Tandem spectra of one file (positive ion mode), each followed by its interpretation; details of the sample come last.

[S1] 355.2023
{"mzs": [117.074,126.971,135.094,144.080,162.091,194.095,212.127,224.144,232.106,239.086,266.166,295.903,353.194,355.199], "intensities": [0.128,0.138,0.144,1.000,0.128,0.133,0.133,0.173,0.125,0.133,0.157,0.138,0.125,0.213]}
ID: Best ion formula, uncertain: C21H27N2O3+. Confidence 0.87. Retention 3.5 min.
Annotated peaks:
224.144 = C16H18N+
212.127 = C11H18NO3+
194.095 = C14H12N+
162.091 = C10H12NO+
144.080 = C10H10N+

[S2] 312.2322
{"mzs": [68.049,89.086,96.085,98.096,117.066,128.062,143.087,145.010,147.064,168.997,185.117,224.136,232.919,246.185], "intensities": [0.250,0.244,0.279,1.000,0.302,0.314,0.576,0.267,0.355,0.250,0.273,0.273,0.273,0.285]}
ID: Tentatively biperiden, OC(CCN1CCCCC1)(c1ccccc1)C1CC2C=CC1C2 (C21H29NO, [M+H]+). Much of the strong signal is not assigned to this ion. Retention 3.5 min.

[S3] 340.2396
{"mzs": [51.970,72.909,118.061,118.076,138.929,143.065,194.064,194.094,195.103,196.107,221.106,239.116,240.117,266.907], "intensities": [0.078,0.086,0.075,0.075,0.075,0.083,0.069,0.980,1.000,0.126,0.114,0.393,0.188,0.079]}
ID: Tentatively disopyramide, CC(C)N(CCC(C(N)=O)(c1ccccc1)c1ccccn1)C(C)C (C21H29N3O, [M+H]+). Class: Pyridines and derivatives. Confidence 0.61. Retention 3.3 min.
Ranked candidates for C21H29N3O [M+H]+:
0.61 disopyramide, CC(C)N(CCC(C(N)=O)(c1ccccc1)c1ccccn1)C(C)C
0.15 4-(dipropylamino)-2-phenyl-2-pyridin-2-ylbutanamide, CCCN(CCC)CCC(C(N)=O)(c1ccccc1)c1ccccn1
0.24 not listed
Annotated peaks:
239.116 = C15H15N2O+
194.094 = C14H12N+

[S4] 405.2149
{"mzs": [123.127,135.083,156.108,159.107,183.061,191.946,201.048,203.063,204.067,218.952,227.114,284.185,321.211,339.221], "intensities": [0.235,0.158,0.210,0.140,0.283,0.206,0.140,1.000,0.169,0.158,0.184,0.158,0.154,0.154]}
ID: Ion formula C26H27F2N2+; adduct and structure open. Much of the strong signal is not assigned to this ion. Retention 4.8 min.

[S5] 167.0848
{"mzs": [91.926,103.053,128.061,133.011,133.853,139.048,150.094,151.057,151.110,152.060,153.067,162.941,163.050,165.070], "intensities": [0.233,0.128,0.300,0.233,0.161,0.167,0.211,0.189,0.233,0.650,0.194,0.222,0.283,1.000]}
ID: Ion formula C13H11+; adduct and structure open. Retention 3.5 min.

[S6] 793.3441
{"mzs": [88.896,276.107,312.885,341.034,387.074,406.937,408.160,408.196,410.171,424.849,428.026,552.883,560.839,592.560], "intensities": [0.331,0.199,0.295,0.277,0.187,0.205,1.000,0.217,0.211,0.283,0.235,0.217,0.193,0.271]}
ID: Best ion formula, uncertain: C38H46N10NaO8+. This ion alone may not settle the call. Retention 3.8 min.

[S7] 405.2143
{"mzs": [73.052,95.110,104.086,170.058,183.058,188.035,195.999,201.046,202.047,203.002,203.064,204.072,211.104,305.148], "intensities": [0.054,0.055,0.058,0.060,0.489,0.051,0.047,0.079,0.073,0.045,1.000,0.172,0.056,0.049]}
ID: Tentatively flunarizine, Fc1ccc(C(c2ccc(F)cc2)N2CCN(CC=Cc3ccccc3)CC2)cc1 (C26H26F2N2, [M+H]+). Confidence 0.64. Retention 4.9 min.
Ranked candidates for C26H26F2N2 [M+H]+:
0.64 flunarizine, Fc1ccc(C(c2ccc(F)cc2)N2CCN(CC=Cc3ccccc3)CC2)cc1
0.36 not listed
Annotated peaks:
211.104 = C11H13F2N2+
203.064 = C13H9F2+
202.047 = C12H6F2N+
104.086 = C5H11FN+

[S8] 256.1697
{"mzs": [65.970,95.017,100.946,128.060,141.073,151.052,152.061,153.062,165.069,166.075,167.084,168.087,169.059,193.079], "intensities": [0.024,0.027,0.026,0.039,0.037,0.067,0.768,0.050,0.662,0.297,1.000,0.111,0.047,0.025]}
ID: Best ion formula, uncertain: C17H22NO+. This scan alone may not settle the call. Confidence 0.82. Retention 3.8 min.
Annotated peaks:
167.084 = C13H11+

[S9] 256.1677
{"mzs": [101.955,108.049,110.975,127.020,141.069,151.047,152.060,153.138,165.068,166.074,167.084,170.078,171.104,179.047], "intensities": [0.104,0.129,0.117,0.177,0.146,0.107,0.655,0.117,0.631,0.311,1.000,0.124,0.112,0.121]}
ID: Best ion formula, uncertain: C17H22NO+. This scan alone may not settle the call. Much of the strong signal is not assigned to this ion. Retention 3.3 min.

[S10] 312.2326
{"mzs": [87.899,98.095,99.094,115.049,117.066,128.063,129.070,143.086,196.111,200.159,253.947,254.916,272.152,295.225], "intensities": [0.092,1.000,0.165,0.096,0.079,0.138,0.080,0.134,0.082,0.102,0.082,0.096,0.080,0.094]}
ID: Tentatively biperiden, OC(CCN1CCCCC1)(c1ccccc1)C1CC2C=CC1C2 (C21H29NO, [M+H]+). Confidence 0.61. Retention 3.5 min.
Ranked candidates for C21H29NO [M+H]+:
0.61 biperiden, OC(CCN1CCCCC1)(c1ccccc1)C1CC2C=CC1C2
0.11 OC(CCN1CCCCC1)(c1ccccc1)C1C2CC3C(C2)C31
0.04 CC1(C(O)(C#CCN2CCCCC2)c2ccccc2)CCCC1
0.24 not listed
Annotated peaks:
196.111 = C14H14N+
143.086 = C11H11+
129.070 = C10H9+
98.095 = C6H12N+

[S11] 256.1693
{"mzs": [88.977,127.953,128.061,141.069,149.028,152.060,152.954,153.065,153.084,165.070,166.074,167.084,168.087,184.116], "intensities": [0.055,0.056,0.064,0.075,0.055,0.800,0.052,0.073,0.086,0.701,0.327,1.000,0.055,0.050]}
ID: Best ion formula, uncertain: C17H22NO+. This scan alone may not settle the call. Confidence 0.80. Retention 3.5 min.
Annotated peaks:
167.084 = C13H11+
141.069 = C11H9+

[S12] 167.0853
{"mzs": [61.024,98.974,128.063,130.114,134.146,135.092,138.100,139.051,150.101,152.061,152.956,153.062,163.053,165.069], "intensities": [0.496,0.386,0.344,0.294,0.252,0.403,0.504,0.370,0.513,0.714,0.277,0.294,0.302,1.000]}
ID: Ion formula C13H11+; adduct and structure open. May be an in-source fragment. Much of the strong signal is not assigned to this ion. Retention 3.3 min.

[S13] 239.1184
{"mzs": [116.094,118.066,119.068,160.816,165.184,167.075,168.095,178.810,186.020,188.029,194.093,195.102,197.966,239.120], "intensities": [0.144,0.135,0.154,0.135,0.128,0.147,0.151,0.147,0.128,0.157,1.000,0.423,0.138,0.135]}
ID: Best ion formula, uncertain: C15H15N2O+. Much of the strong signal is not assigned to this ion. Retention 3.5 min.

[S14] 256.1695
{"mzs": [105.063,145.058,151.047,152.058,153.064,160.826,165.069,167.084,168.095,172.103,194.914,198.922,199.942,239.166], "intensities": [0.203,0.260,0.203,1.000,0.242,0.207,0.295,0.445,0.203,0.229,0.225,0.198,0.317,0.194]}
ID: Best ion formula, uncertain: C17H22NO+. Much of the strong signal is not assigned to this ion. Retention 4.0 min.

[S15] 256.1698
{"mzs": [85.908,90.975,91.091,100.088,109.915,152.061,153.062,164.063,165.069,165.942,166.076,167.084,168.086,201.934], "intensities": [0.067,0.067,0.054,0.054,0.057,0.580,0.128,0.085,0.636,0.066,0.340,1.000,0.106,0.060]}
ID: Best ion formula, uncertain: C17H22NO+. This scan alone may not settle the call. Confidence 0.88. Retention 3.5 min.
Annotated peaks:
167.084 = C13H11+

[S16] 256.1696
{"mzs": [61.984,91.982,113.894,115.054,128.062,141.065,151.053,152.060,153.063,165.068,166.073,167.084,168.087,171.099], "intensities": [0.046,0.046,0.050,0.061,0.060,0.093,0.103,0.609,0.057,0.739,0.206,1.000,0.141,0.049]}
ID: Best ion formula, uncertain: C17H22NO+. This scan alone may not settle the call. Confidence 0.79. Retention 3.8 min.
Annotated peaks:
167.084 = C13H11+
115.054 = C9H7+

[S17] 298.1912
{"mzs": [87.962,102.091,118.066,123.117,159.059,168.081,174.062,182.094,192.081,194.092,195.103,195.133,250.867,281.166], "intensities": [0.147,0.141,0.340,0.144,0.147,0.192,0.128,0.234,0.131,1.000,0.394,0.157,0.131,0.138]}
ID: Best ion formula, uncertain: C18H24N3O+. Much of the strong signal is not assigned to this ion. Retention 3.5 min.

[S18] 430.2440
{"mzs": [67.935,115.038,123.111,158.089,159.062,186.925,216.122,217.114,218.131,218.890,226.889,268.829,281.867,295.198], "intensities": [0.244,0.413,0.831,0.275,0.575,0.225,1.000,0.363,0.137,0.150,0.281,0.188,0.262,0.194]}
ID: Ion formula C21H36NO8+; adduct and structure open. This scan alone may not settle the call. Much of the strong signal is not assigned to this ion. Retention 3.4 min.

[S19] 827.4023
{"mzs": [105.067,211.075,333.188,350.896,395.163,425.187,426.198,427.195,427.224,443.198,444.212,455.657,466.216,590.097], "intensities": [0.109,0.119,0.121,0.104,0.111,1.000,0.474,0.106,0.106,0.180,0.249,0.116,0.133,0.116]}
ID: Best ion formula, uncertain: C46H60NaO12+. This ion alone may not settle the call. Confidence 0.56. Retention 4.6 min.

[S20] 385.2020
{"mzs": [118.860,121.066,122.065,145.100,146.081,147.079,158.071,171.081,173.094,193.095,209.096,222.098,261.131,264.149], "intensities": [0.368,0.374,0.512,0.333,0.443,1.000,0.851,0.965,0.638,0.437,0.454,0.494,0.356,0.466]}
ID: Best ion formula, uncertain: C23H29O5+. Much of the strong signal is not assigned to this ion. Retention 4.5 min.

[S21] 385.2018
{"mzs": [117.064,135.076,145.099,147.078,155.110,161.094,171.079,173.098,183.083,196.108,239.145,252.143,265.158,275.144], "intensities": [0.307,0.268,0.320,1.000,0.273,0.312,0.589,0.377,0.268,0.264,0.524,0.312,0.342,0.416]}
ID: Best ion formula, uncertain: C23H29O5+. This ion alone may not settle the call. Much of the strong signal is not assigned to this ion. Retention 4.6 min.

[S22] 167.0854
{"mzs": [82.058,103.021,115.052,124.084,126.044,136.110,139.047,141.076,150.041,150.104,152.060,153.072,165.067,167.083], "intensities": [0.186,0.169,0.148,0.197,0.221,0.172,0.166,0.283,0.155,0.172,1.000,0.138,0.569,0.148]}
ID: Ion formula C13H11+; adduct and structure open. Much of the strong signal is not assigned to this ion. Retention 3.5 min.

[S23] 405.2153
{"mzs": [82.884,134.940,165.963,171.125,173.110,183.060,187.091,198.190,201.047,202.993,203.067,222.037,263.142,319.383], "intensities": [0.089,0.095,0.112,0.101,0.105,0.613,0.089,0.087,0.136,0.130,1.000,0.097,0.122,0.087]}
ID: Tentatively flunarizine, Fc1ccc(C(c2ccc(F)cc2)N2CCN(CC=Cc3ccccc3)CC2)cc1 (C26H26F2N2, [M+H]+). Class: Benzene and substituted derivatives. Confidence 0.61. Retention 4.9 min.
Ranked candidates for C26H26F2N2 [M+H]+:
0.61 flunarizine, Fc1ccc(C(c2ccc(F)cc2)N2CCN(CC=Cc3ccccc3)CC2)cc1
0.39 not listed
Annotated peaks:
203.067 = C13H9F2+
187.091 = C13H12F+
183.060 = C13H8F+

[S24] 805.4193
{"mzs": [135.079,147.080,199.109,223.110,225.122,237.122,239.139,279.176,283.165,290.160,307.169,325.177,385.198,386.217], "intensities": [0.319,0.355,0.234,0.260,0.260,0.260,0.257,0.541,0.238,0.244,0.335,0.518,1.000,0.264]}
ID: Best ion formula, uncertain: C46H61O12+. This ion alone may not settle the call. Confidence 0.56. Retention 4.6 min.
Annotated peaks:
325.177 = C21H25O3+
307.169 = C21H23O2+
283.165 = C19H23O2+
279.176 = C20H23O+
223.110 = C16H15O+
147.080 = C10H11O+
135.079 = C9H11O+

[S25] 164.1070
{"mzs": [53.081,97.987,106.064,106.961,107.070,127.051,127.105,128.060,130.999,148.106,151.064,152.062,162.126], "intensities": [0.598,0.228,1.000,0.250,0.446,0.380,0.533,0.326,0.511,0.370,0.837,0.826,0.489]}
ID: Best ion formula, uncertain: C10H14NO+. May be an in-source fragment. Much of the strong signal is not assigned to this ion. Retention 3.7 min.

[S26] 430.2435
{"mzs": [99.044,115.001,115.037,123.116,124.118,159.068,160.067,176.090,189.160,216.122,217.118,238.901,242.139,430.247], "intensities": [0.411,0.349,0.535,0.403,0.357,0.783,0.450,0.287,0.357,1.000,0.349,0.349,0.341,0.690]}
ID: [M+H]+ of C21H35NO8, probably COC(=O)CCC(=O)OCCN1C(C)(C)CC(OC(=O)CCC(=O)OC)CC1(C)C. This scan alone may not settle the call. Confidence 0.73. Retention 3.5 min.
Ranked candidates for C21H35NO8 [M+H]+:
0.73 COC(=O)CCC(=O)OCCN1C(C)(C)CC(OC(=O)CCC(=O)OC)CC1(C)C
0.27 not listed
Annotated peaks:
430.247 = C21H36NO8+ precursor
242.139 = C12H20NO4+
216.122 = C10H18NO4+
176.090 = C7H14NO4+
123.116 = C9H15+
115.037 = C5H7O3+ from *C(=O)CCC(=O)OC
115.001 = C4H3O4+
99.044 = C5H7O2+

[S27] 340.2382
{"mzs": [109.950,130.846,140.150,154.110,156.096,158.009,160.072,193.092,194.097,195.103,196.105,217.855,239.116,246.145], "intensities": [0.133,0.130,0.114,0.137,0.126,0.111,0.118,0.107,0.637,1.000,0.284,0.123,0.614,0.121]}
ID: Tentatively disopyramide, CC(C)N(CCC(C(N)=O)(c1ccccc1)c1ccccn1)C(C)C (C21H29N3O, [M+H]+). Class: Pyridines and derivatives. Confidence 0.61. Retention 3.3 min.
Ranked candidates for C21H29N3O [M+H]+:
0.61 disopyramide, CC(C)N(CCC(C(N)=O)(c1ccccc1)c1ccccn1)C(C)C
0.10 4-(dipropylamino)-2-phenyl-2-pyridin-2-ylbutanamide, CCCN(CCC)CCC(C(N)=O)(c1ccccc1)c1ccccn1
0.29 not listed
Annotated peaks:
239.116 = C15H15N2O+
194.097 = C14H12N+

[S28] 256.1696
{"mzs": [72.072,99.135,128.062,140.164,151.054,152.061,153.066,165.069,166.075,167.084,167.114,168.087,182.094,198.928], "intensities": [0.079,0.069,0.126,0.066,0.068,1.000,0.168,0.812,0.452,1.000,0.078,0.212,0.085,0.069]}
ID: Best ion formula, uncertain: C17H22NO+. This scan alone may not settle the call. Confidence 0.80. Retention 3.5 min.
Annotated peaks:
167.084 = C13H11+

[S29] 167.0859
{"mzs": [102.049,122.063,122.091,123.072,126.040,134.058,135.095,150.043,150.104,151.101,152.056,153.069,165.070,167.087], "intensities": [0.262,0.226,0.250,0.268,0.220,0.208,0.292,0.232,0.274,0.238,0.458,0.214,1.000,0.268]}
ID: Ion formula C13H11+; adduct and structure open. This scan alone may not settle the call. Much of the strong signal is not assigned to this ion. Retention 3.4 min.

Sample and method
Instrument: maXis
Study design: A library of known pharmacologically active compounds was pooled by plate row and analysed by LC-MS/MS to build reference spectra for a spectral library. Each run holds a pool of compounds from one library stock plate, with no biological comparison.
Preparation in this study: Stock compounds (10 mM DMSO) pooled per row into methanol, diluted to 10 µM; Kinetex C18 column, 7 min water-acetonitrile gradient with 0.1% formic acid; Bruker maXis qTOF, positive ESI, data-dependent MS/MS.
Extract: methanol
Dose: 10 µM
Run type: standard
Data set: NIH Pharmacologically Active Library
